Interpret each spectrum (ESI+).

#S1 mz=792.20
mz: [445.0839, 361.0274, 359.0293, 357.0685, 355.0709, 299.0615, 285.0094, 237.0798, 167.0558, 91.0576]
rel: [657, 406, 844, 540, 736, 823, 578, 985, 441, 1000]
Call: Not annotated. RT 12.8 min.

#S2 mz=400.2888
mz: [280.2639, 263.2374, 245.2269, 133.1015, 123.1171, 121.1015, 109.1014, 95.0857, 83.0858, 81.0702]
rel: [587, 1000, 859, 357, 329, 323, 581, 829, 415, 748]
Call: By mass alone: 133.1015 C10H13+, 123.1171 C9H15+, 121.1015 C9H13+, 109.1014 C8H13+, 95.0857 C7H11+, 83.0858 C6H11+, 81.0702 C6H9+. RT 10.9 min.

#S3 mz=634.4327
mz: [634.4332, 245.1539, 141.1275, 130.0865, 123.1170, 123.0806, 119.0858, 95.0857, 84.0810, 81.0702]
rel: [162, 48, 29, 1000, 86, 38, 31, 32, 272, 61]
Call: By mass alone: 130.0865 C6H12NO2+, 123.1170 C9H15+, 84.0810 C5H10N+, 81.0702 C6H9+. Commonly read as 84.0810 (lysine or pipecolate immonium), though other structures fit. RT 9.8 min.

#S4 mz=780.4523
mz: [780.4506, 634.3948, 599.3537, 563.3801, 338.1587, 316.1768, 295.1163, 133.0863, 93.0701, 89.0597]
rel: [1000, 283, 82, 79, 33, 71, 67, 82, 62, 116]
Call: By mass alone: 133.0863 C6H13O3+, 93.0701 C7H9+, 89.0597 C4H9O2+. Commonly read as 133.0863 (polyethylene glycol unit), 89.0597 (polyethylene glycol unit), though other structures fit. RT 10.8 min.

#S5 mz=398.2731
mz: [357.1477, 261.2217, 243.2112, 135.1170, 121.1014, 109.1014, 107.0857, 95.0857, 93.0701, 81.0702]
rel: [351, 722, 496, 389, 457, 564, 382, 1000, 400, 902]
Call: By mass alone: 135.1170 C10H15+, 121.1014 C9H13+, 109.1014 C8H13+, 107.0857 C8H11+, 95.0857 C7H11+, 93.0701 C7H9+, 81.0702 C6H9+. RT 10.6 min.

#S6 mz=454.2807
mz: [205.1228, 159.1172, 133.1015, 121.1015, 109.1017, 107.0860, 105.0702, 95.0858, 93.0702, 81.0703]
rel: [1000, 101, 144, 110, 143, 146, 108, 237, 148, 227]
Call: By mass alone: 133.1015 C10H13+, 121.1015 C9H13+, 109.1017 C8H13+, 107.0860 C8H11+, 105.0702 C8H9+, 95.0858 C7H11+, 93.0702 C7H9+, 81.0703 C6H9+. RT 10.9 min.

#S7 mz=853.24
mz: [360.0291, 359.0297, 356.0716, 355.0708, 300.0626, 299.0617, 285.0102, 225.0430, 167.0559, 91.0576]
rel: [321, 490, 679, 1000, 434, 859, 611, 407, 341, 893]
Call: Likely siloxane background ion. RT 12.1 min.

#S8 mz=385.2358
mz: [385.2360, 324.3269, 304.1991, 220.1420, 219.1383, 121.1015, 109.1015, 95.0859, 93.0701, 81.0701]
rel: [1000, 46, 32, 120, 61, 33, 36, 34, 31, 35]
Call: By mass alone: 121.1015 C9H13+, 109.1015 C8H13+, 95.0859 C7H11+, 93.0701 C7H9+, 81.0701 C6H9+. RT 10.7 min.

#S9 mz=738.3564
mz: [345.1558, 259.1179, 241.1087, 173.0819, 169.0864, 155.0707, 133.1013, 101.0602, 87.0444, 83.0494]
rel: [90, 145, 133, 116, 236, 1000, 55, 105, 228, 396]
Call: By mass alone: 155.0707 C8H11O3+, 133.1013 C10H13+, 101.0602 C5H9O2+, 87.0444 C4H7O2+, 83.0494 C5H7O+. RT 9.6 min.

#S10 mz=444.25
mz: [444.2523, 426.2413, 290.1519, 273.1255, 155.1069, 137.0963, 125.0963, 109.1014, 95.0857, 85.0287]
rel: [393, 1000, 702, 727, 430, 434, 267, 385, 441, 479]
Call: By mass alone: 155.1069 C9H15O2+, 137.0963 C9H13O+, 125.0963 C8H13O+, 109.1014 C8H13+, 95.0857 C7H11+, 85.0287 C4H5O2+. RT 9.5 min.

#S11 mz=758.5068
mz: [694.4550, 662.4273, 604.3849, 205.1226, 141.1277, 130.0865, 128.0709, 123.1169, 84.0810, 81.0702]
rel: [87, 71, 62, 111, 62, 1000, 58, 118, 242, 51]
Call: By mass alone: 141.1277 C9H17O+, 130.0865 C6H12NO2+, 128.0709 C6H10NO2+, 123.1169 C9H15+, 84.0810 C5H10N+, 81.0702 C6H9+. Commonly read as 84.0810 (lysine or pipecolate immonium), though other structures fit. RT 9.5 min.

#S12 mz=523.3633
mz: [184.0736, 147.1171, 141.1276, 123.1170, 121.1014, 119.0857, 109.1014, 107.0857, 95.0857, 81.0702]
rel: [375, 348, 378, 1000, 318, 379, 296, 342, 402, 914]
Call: By mass alone: 147.1171 C11H15+, 141.1276 C9H17O+, 123.1170 C9H15+, 121.1014 C9H13+, 119.0857 C9H11+, 107.0857 C8H11+, 95.0857 C7H11+, 81.0702 C6H9+. RT 10.3 min.

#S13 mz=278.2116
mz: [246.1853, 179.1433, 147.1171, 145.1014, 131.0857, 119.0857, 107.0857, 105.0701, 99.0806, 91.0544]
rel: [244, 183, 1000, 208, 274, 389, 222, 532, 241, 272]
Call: By mass alone: 147.1171 C11H15+, 145.1014 C11H13+, 131.0857 C10H11+, 119.0857 C9H11+, 107.0857 C8H11+, 105.0701 C8H9+, 99.0806 C6H11O+, 91.0544 C7H7+. Commonly read as 91.0544 (benzyl or tropylium), though other structures fit. RT 10.1 min.

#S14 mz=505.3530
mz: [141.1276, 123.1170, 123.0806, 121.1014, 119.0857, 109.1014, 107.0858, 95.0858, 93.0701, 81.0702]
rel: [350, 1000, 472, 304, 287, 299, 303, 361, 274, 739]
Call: By mass alone: 141.1276 C9H17O+, 123.1170 C9H15+, 123.0806 C8H11O+, 121.1014 C9H13+, 109.1014 C8H13+, 107.0858 C8H11+, 95.0858 C7H11+, 81.0702 C6H9+. RT 10.3 min.

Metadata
Source given for the study: environmental samples
MS platform: Q Exactive
This injection: extract: solid-phase extraction (PPL); setting: coral reef, Moorea; material: reef seawater dissolved organic matter (PPL extract)
Project: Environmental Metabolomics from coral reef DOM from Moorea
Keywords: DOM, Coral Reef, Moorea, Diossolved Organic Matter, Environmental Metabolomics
